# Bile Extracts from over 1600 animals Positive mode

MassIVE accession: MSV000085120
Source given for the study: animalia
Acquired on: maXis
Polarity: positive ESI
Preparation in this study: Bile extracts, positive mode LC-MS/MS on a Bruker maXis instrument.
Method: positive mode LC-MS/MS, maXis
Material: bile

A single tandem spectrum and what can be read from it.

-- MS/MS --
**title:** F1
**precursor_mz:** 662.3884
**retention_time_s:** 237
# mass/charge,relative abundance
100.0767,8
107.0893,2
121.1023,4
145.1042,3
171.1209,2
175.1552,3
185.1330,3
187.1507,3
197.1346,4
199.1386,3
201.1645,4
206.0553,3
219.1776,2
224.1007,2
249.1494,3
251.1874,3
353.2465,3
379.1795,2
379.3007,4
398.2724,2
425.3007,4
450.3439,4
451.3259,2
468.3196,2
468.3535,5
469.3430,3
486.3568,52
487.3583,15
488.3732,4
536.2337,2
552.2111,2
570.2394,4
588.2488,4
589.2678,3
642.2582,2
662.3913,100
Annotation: Losses from the precursor: C6H8O6 to 486.3568. By mass alone: 121.1023 C9H13+. Ranked ion formulas (unconfirmed): C36H56NO10+, score 0.13. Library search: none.
